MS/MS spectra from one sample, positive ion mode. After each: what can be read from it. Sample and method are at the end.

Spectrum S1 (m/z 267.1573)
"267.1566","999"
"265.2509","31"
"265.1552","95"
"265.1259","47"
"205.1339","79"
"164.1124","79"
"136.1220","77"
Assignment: Ion formula probably C15H23O4+. This scan alone may not settle the call. RT 478 s.

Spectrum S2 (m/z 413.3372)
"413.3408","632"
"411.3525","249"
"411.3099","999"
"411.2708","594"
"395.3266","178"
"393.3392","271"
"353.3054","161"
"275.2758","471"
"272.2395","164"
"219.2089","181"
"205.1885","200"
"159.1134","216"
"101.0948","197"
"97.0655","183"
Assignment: Losses from the precursor: H2O to 395.3266. Ion formula probably C28H45O2+. This scan alone may not settle the call. Some main peaks are unassigned, so the spectrum may be mixed. RT 479 s.

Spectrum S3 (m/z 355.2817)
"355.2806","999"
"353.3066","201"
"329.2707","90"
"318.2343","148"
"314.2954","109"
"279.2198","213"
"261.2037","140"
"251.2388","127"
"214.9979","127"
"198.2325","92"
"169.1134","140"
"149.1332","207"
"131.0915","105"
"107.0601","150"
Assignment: Ion formula probably C21H39O4+. This scan alone may not settle the call. RT 481 s.

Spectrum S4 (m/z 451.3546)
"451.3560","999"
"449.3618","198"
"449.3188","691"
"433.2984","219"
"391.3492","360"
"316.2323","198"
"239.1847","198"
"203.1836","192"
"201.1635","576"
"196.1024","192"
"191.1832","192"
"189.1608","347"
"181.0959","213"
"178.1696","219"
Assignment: Composition C31H47O2+; not identified further. This scan alone may not settle the call. Some main peaks are unassigned, so the spectrum may be mixed. RT 483 s.

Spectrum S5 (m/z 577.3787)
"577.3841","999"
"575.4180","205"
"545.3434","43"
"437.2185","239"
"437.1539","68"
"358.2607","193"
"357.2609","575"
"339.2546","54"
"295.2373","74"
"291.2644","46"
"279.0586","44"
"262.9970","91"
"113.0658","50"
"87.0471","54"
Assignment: Not annotated. RT 483 s.

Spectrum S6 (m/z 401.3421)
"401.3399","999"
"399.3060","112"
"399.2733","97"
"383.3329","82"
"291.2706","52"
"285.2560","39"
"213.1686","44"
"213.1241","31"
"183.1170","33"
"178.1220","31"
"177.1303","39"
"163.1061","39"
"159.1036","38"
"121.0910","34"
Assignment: Losses from the precursor: H2O to 383.3329. Ion formula probably C27H45O2+. RT 487 s.

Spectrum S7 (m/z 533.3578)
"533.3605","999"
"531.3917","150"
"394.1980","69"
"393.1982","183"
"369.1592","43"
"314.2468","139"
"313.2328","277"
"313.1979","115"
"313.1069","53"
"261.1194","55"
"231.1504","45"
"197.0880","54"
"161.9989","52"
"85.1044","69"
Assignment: Ion formula probably C33H50NaO4+. Another ion of the same compound would help confirm this. RT 488 s.

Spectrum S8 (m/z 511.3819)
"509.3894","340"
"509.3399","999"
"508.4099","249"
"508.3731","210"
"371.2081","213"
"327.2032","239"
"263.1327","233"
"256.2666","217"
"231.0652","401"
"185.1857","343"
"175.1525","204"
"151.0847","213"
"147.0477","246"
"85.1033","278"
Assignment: Ion formula probably C33H51O4+. This scan alone may not settle the call. Some main peaks are unassigned, so the spectrum may be mixed. RT 488 s.

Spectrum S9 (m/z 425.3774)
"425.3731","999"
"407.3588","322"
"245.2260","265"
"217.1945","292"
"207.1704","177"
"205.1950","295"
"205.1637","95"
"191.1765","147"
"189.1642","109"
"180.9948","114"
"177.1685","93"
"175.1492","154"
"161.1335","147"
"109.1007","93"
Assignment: Composition C30H49O+; not identified further. RT 491 s.

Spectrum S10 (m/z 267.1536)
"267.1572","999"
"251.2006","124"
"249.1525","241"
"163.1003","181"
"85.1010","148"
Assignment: Ion formula probably C13H24NaO4+. This scan alone may not settle the call. RT 492 s.

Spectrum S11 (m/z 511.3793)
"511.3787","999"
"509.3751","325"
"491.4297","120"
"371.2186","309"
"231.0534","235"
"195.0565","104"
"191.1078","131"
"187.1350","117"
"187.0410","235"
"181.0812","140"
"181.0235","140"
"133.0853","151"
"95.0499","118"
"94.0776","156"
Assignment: Ion formula probably C33H51O4+. This scan alone may not settle the call. RT 492 s.

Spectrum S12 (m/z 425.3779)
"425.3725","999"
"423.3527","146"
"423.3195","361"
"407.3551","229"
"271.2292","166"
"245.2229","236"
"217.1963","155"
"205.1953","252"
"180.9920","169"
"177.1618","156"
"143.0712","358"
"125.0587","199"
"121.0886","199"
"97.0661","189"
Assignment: Not annotated. RT 493 s.

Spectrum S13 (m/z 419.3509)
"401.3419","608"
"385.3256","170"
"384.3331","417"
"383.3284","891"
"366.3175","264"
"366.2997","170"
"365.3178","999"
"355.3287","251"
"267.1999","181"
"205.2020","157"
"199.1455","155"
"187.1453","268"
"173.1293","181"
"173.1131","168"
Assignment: Losses from the precursor: H2O to 401.3419, 2 H2O to 383.3284, 3 H2O to 365.3178. Assigned ions: 401.3419 C27H45O2+, 383.3284 C27H43O+, 365.3178 C27H41+. Composition C27H47O3+; not identified further. Some main peaks are unassigned, so the spectrum may be mixed. RT 496 s.

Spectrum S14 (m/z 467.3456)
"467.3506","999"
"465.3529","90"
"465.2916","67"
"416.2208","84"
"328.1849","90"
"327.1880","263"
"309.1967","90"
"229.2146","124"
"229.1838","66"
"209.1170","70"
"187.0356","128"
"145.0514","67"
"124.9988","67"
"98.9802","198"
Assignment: Ion formula probably C29H48NaO3+. Another ion of the same compound would help confirm this. RT 497 s.

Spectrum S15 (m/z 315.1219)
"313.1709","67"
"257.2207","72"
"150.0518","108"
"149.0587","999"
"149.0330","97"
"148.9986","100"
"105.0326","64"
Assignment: Fragment formulas: 149.0587 C9H9O2+, 105.0326 C7H5O+. [M+H]+ of C18H18O5; best candidate, uncertain: Diethylene glycol dibenzoate, O=C(OCCOCCOC(=O)c1ccccc1)c1ccccc1. Estimated probability 0.52. RT 497 s.
Possible structures for C18H18O5 [M+H]+ (probability): Diethylene glycol dibenzoate, O=C(OCCOCCOC(=O)c1ccccc1)c1ccccc1, p=0.52; not listed, p=0.48

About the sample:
Source: Homo sapiens
Mass spectrometer: maXis
Study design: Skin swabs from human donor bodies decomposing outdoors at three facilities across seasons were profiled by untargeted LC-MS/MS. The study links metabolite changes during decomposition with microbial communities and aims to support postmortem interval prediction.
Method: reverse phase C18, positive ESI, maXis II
Clinical group: deceased
Material: skin swab
Treatment: decomposition of donor body outdoors
Extract: 80% methanol
Project: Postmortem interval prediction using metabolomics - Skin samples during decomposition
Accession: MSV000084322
